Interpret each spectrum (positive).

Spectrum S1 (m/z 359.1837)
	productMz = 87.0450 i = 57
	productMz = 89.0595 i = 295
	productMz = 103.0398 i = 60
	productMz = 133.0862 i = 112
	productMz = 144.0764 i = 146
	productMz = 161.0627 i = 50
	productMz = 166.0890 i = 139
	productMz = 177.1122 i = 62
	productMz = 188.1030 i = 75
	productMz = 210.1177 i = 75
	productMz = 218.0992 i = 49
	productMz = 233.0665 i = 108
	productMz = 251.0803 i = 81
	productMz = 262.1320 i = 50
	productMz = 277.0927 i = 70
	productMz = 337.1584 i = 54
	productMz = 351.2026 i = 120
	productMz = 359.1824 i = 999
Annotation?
Fragments with one fitting formula: 89.0595 C4H9O2+. Often a marker: 89.0595 (polyethylene glycol unit); isomers are possible. Eluted at 187 s.

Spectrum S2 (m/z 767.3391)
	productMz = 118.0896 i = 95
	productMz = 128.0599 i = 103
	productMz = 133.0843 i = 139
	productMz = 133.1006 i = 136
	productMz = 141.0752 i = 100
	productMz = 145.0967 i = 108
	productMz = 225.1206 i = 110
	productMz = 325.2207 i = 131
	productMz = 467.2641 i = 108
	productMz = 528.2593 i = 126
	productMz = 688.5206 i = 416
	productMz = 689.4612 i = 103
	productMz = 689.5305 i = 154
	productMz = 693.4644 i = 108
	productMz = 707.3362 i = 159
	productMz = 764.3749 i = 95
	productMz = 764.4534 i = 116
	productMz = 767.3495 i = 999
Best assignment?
Fragments with one fitting formula: 145.0967 C6H13N2O2+. Eluted at 346 s.

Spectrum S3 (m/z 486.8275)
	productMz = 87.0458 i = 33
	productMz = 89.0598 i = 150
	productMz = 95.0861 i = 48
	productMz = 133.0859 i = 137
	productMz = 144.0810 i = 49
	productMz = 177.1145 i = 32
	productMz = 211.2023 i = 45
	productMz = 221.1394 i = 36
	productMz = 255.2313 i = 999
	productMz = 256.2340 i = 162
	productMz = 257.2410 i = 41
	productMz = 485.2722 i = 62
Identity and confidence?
Fragments with one fitting formula: 89.0598 C4H9O2+. Eluted at 404 s.

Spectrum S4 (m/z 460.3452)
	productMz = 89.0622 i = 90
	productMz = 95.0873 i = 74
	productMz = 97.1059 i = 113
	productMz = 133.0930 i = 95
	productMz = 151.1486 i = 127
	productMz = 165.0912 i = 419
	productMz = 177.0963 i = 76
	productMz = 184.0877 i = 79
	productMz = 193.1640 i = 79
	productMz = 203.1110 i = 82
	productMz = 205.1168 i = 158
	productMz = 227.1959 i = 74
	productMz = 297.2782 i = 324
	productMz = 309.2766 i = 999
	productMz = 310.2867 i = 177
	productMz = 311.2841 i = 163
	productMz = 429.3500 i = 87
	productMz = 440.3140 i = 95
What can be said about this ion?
Ion formula probably C25H50NO4S+. Eluted at 466 s.
Annotated peaks: 151.1486 C11H19+ | 165.0912 C10H13O2+ | 297.2782 C19H37O2+ | 309.2766 C20H37O2+

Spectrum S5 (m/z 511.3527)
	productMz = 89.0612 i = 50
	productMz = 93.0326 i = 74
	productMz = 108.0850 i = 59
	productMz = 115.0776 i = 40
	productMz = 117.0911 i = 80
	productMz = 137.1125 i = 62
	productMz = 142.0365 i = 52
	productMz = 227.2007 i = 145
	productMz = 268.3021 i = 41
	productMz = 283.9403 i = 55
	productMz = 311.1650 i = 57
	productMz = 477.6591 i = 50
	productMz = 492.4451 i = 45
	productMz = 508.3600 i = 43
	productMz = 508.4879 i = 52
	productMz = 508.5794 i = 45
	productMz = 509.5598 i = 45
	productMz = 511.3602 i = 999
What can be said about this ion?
Fragments with one fitting formula: 117.0911 C6H13O2+. Eluted at 512 s.

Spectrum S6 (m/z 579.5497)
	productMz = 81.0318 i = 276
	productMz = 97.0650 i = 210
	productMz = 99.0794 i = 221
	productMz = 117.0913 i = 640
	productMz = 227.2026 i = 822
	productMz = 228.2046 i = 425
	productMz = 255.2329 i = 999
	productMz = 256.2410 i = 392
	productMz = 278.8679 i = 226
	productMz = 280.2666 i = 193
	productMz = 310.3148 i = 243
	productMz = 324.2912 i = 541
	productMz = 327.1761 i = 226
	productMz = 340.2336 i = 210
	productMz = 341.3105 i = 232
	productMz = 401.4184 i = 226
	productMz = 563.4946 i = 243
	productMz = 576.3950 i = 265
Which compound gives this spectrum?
Fragments with one fitting formula: 117.0913 C6H13O2+, 97.0650 C6H9O+. Eluted at 541 s.

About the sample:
Organism or sample type: Homo sapiens
Acquired on: maXis impact HD
Preparation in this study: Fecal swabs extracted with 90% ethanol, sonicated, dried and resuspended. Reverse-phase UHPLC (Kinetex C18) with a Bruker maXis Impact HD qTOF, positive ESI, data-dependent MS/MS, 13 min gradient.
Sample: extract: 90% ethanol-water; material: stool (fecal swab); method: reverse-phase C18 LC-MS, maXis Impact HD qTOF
Title: American Gut Phase 1 - Metabolomics
Tags: human, stool, fecal, metabolome
